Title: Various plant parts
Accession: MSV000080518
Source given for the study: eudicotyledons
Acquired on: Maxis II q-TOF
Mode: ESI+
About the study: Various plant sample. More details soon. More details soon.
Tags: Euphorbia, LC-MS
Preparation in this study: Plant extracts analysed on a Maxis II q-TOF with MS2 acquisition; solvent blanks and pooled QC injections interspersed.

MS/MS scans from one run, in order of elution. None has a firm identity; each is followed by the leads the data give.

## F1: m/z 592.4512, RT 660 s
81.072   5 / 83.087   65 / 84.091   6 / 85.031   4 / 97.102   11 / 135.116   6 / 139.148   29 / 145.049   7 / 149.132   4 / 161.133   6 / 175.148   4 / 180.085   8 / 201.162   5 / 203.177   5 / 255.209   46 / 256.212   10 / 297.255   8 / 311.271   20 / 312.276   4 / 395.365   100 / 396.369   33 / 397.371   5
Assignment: Likely Stigmasterol glucoside, CCC(C=CC(C)C1CCC2C3CC=C4CC(OC5OC(CO)C(O)C(O)C5O)CCC4(C)C3CCC12C)C(C)C or a close isomer (C35H58O6, [M+NH4]+). Likely class: Steroids and steroid derivatives. Estimated probability 0.74.
Peak formulas, by exact mass: 395.365: C29H47+ loss of C6H15NO6; 311.271: C23H35+; 297.255: C22H33+; 255.209: C19H27+; 203.177: C15H23+; 201.162: C15H21+; 180.085: C6H14NO5+; 145.049: C6H9O4+; 139.148: C10H19+; 97.102: C7H13+

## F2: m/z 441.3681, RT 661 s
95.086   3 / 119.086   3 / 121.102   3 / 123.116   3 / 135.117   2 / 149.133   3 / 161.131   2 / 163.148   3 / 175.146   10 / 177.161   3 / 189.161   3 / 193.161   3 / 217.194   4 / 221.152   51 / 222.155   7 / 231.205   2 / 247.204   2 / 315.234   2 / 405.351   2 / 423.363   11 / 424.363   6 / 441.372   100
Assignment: Ion C30H49O2+, likely [M+H]+ of C30H48O2; structure open. Estimated probability 0.86.
Peak formulas, by exact mass: 441.372: precursor; 423.363: C30H47O+ loss of H2O; 405.351: C30H45+ loss of 2 H2O; 315.234: C21H31O2+ loss of C9H18; 247.204: C17H27O+ loss of C13H22O; 221.152: C14H21O2+; 217.194: C16H25+; 189.161: C14H21+; 177.161: C13H21+; 119.086: C9H11+; 95.086: C7H11+

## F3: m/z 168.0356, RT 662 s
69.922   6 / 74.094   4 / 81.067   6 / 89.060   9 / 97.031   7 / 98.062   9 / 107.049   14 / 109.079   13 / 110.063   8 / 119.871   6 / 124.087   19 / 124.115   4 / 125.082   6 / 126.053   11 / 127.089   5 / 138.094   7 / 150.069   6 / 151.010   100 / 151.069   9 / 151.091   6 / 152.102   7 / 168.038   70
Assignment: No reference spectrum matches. No formula scored well. Mass differences fit NH3 to 151.010.

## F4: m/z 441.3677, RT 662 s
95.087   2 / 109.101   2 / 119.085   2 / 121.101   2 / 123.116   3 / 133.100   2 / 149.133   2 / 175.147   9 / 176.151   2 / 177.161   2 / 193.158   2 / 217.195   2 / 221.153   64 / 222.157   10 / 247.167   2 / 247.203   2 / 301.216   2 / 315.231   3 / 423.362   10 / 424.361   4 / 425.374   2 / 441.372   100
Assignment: Tentative composition C30H49O2+. A better scan would help confirm this. Estimated probability 0.79.
Peak formulas, by exact mass: 441.372: precursor; 423.362: C30H47O+ loss of H2O; 315.231: C21H31O2+ loss of C9H18; 221.153: C14H21O2+

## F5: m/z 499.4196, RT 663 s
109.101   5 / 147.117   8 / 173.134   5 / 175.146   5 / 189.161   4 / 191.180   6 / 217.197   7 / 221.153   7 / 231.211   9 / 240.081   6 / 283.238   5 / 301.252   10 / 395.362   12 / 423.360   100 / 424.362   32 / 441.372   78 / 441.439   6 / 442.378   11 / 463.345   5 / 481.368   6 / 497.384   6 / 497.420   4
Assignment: Tentative composition C32H55N2O2+. This ion alone may not settle the call. Estimated probability 0.67.
Peak formulas, by exact mass: 441.372: C30H49O2+ loss of C2H6N2; 423.360: C30H47O+ loss of C2H8N2O; 301.252: C21H33O+ loss of C11H22N2O; 231.211: C17H27+; 221.153: C14H21O2+; 217.197: C16H25+; 189.161: C9H21N2O2+; 173.134: C13H17+; 147.117: C11H15+; 109.101: C8H13+

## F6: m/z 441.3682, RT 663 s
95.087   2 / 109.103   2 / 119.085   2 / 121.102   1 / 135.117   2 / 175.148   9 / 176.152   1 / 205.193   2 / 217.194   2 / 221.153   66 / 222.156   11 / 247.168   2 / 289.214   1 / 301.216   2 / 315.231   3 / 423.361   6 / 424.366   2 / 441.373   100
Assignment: Tentative composition C30H49O2+. A better scan would help confirm this. Estimated probability 0.85.
Peak formulas, by exact mass: 441.373: precursor; 423.361: C30H47O+ loss of H2O; 315.231: C21H31O2+ loss of C9H18; 221.153: C14H21O2+

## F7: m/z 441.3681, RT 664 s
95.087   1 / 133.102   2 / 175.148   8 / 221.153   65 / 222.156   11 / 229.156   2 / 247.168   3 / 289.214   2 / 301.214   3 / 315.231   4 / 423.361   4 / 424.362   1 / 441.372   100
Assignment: Tentative composition C30H49O2+. A better scan would help confirm this. Estimated probability 0.77.
Peak formulas, by exact mass: 441.372: precursor; 423.361: C30H47O+ loss of H2O; 315.231: C21H31O2+ loss of C9H18; 301.214: C20H29O2+ loss of C10H20; 247.168: C16H23O2+ loss of C14H26; 221.153: C14H21O2+

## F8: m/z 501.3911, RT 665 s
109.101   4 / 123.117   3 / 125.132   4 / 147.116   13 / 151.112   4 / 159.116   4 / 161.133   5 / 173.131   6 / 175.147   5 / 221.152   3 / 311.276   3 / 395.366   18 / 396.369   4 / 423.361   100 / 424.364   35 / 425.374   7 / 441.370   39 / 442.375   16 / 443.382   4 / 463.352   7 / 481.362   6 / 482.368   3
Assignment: Tentative composition C32H53O4+. A better scan would help confirm this. Estimated probability 0.75.
Peak formulas, by exact mass: 443.382: C30H51O2+ loss of C2H2O2; 441.370: C30H49O2+ loss of C2H4O2; 425.374: C30H49O+ loss of C2H4O3; 423.361: C30H47O+ loss of C2H6O3; 395.366: C29H47+ loss of C3H6O4; 173.131: C13H17+; 147.116: C11H15+

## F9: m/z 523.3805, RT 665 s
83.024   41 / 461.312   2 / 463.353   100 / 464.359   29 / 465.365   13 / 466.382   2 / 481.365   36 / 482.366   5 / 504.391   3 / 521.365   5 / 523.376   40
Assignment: Tentative composition C32H52NaO4+. This ion alone may not settle the call. Estimated probability 0.63.
Peak formulas, by exact mass: 523.376: precursor; 481.365: C30H50NaO3+ loss of C2H2O; 463.353: C30H48NaO2+ loss of C2H4O2

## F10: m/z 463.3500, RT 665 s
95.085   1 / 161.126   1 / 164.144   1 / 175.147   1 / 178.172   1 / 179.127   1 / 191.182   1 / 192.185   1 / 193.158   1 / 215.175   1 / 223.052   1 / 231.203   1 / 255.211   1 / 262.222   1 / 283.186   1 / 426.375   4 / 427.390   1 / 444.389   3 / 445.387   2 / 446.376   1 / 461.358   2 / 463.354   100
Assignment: Tentative composition C30H48NaO2+. This ion alone may not settle the call.

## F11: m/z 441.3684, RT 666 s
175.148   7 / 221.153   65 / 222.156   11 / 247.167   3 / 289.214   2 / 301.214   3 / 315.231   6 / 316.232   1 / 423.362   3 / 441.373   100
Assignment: Tentative composition C30H49O2+. A better scan would help confirm this. Estimated probability 0.86.
Peak formulas, by exact mass: 441.373: precursor; 423.362: C30H47O+ loss of H2O; 315.231: C21H31O2+ loss of C9H18; 301.214: C20H29O2+ loss of C10H20; 247.167: C16H23O2+ loss of C14H26; 221.153: C14H21O2+

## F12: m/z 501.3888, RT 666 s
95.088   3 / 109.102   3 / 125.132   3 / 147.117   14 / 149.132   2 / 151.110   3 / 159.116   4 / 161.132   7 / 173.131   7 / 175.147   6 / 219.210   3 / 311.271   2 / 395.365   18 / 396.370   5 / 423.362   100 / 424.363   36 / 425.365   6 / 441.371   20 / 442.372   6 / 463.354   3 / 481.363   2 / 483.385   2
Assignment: Tentative composition C32H53O4+. A better scan would help confirm this. Estimated probability 0.68.
Peak formulas, by exact mass: 441.371: C30H49O2+ loss of C2H4O2; 423.362: C30H47O+ loss of C2H6O3; 395.365: C29H47+ loss of C3H6O4; 173.131: C13H17+; 159.116: C12H15+; 147.117: C11H15+

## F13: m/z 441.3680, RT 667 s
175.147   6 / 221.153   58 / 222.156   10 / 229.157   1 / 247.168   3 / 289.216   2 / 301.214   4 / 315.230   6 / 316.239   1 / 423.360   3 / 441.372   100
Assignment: Tentative composition C30H49O2+. A better scan would help confirm this. Estimated probability 0.81.
Peak formulas, by exact mass: 441.372: precursor; 423.360: C30H47O+ loss of H2O; 315.230: C21H31O2+ loss of C9H18; 301.214: C20H29O2+ loss of C10H20; 247.168: C16H23O2+ loss of C14H26; 221.153: C14H21O2+

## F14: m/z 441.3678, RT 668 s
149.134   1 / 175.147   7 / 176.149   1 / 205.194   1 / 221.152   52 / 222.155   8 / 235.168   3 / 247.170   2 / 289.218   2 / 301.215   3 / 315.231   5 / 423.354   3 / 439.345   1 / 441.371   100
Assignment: Tentative composition C30H49O2+. A better scan would help confirm this. Estimated probability 0.76.
Peak formulas, by exact mass: 441.371: precursor; 315.231: C21H31O2+ loss of C9H18; 301.215: C20H29O2+ loss of C10H20; 289.218: C19H29O2+ loss of C11H20; 235.168: C15H23O2+; 221.152: C14H21O2+

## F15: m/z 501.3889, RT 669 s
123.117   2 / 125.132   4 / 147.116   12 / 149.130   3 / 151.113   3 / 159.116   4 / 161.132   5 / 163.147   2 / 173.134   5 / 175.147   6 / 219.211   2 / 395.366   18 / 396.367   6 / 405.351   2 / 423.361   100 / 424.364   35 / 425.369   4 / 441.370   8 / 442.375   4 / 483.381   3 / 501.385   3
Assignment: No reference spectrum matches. Formula candidates: C27H53N2O6+ (97% of fragment height).

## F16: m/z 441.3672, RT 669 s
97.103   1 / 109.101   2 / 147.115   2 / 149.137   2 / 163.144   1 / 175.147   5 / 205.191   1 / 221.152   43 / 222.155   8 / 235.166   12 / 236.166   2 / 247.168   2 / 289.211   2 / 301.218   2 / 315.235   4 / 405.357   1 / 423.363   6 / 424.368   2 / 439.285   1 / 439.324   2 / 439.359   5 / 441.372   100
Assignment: Tentative composition C30H49O2+. A better scan would help confirm this. Estimated probability 0.73.
Peak formulas, by exact mass: 441.372: precursor; 423.363: C30H47O+ loss of H2O; 315.235: C21H31O2+ loss of C9H18; 301.218: C20H29O2+ loss of C10H20; 235.166: C15H23O2+; 221.152: C14H21O2+

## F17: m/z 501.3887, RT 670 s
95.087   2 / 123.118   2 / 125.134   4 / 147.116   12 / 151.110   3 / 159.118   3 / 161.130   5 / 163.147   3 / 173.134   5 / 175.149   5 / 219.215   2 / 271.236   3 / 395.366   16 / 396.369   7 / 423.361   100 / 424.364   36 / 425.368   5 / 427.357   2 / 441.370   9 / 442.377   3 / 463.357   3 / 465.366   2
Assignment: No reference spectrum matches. Formula candidates: C27H53N2O6+ (94% of fragment height). Top candidate: [M+H]+ of C27H52N2O6. Under C27H53N2O6+: fragment formulas: 441.370 C25H49N2O4+, 423.361 C25H47N2O3+, 395.366 C24H47N2O2+, 173.134 C13H17+, 147.116 C11H15+.

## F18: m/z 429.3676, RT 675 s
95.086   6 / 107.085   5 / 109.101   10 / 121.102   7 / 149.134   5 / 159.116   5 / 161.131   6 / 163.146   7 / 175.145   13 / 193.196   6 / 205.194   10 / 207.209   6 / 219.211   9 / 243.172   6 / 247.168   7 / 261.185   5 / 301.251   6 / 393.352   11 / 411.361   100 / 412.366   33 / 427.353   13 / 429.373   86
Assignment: Tentative composition C29H49O2+. A better scan would help confirm this. Estimated probability 0.75.
Peak formulas, by exact mass: 429.373: precursor; 411.361: C29H47O+ loss of H2O; 393.352: C29H45+ loss of 2 H2O; 301.251: C21H33O+ loss of C8H16O; 261.185: C17H25O2+ loss of C12H24; 247.168: C16H23O2+ loss of C13H26; 243.172: C17H23O+ loss of C12H26O; 219.211: C16H27+; 207.209: C15H27+; 205.194: C15H25+; 193.196: C14H25+; 159.116: C12H15+; 109.101: C8H13+; 107.085: C8H11+; 95.086: C7H11+
Chance of each structure for C29H48O2 [M+H]+: CCC(CCC(C)C1CCC2C3C(=O)C=C4CC(O)CCC4(C)C3CCC12C)C(C)C, p=8%; CCC(CCC(C)C1CCC2C3C(C=O)=C4CC(O)CCC4(C)C3CCC12C)C(C)C, p=5%; none of these, p=87%

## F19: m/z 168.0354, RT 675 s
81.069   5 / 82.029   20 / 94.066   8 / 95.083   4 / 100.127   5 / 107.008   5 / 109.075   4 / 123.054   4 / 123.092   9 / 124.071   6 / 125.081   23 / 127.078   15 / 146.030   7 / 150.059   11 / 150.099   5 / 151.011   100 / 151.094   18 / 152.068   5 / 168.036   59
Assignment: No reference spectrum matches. No formula scored well. Small ions: 94.066 C6H8N+.

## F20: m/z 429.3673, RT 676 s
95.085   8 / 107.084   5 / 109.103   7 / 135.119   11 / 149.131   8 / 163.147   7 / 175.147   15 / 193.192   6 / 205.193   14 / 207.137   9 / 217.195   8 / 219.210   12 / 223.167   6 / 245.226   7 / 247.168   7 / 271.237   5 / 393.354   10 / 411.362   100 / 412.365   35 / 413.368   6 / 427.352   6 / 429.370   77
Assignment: Tentative composition C29H49O2+. A better scan would help confirm this. Estimated probability 0.73.
Peak formulas, by exact mass: 429.370: precursor; 411.362: C29H47O+ loss of H2O; 393.354: C29H45+ loss of 2 H2O; 247.168: C16H23O2+ loss of C13H26; 245.226: C18H29+ loss of C11H20O2; 223.167: C14H23O2+; 219.210: C16H27+; 217.195: C16H25+; 207.137: C13H19O2+; 205.193: C15H25+; 107.084: C8H11+; 95.085: C7H11+
Chance of each structure for C29H48O2 [M+H]+: CCC(CCC(C)C1CCC2C3C(=O)C=C4CC(O)CCC4(C)C3CCC12C)C(C)C, p=8%; CCC(CCC(C)C1CCC2C3C(C=O)=C4CC(O)CCC4(C)C3CCC12C)C(C)C, p=5%; none of these, p=87%

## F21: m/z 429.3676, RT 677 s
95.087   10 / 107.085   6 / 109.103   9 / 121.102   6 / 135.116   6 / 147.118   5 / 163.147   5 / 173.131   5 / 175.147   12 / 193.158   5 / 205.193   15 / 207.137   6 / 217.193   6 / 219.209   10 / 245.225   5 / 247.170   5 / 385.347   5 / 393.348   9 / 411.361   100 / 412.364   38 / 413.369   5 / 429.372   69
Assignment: Tentative composition C29H49O2+. A better scan would help confirm this. Estimated probability 0.74.
Peak formulas, by exact mass: 429.372: precursor; 411.361: C29H47O+ loss of H2O; 393.348: C29H45+ loss of 2 H2O; 385.347: C27H45O+ loss of C2H4O; 247.170: C16H23O2+ loss of C13H26; 245.225: C18H29+ loss of C11H20O2; 219.209: C16H27+; 217.193: C16H25+; 207.137: C13H19O2+; 205.193: C15H25+; 193.158: C13H21O+; 173.131: C13H17+; 147.118: C11H15+; 109.103: C8H13+; 107.085: C8H11+; 95.087: C7H11+
Chance of each structure for C29H48O2 [M+H]+: CCC(CCC(C)C1CCC2C3C(=O)C=C4CC(O)CCC4(C)C3CCC12C)C(C)C, p=8%; CCC(CCC(C)C1CCC2C3C(C=O)=C4CC(O)CCC4(C)C3CCC12C)C(C)C, p=5%; none of these, p=87%

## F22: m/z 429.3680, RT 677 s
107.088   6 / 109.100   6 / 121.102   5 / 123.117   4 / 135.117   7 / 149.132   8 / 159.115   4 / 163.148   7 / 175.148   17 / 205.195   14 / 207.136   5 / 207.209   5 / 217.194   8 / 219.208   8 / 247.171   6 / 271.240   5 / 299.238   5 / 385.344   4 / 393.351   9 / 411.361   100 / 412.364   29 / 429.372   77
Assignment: Tentative composition C29H49O2+. A better scan would help confirm this. Estimated probability 0.73.
Peak formulas, by exact mass: 429.372: precursor; 411.361: C29H47O+ loss of H2O; 393.351: C29H45+ loss of 2 H2O; 385.344: C27H45O+ loss of C2H4O; 299.238: C21H31O+ loss of C8H18O; 271.240: C20H31+ loss of C9H18O2; 247.171: C16H23O2+ loss of C13H26; 219.208: C16H27+; 217.194: C16H25+; 207.209: C15H27+; 207.136: C13H19O2+; 205.195: C15H25+; 159.115: C12H15+; 109.100: C8H13+
Chance of each structure for C29H48O2 [M+H]+: CCC(CCC(C)C1CCC2C3C(=O)C=C4CC(O)CCC4(C)C3CCC12C)C(C)C, p=8%; CCC(CCC(C)C1CCC2C3C(C=O)=C4CC(O)CCC4(C)C3CCC12C)C(C)C, p=5%; none of these, p=87%
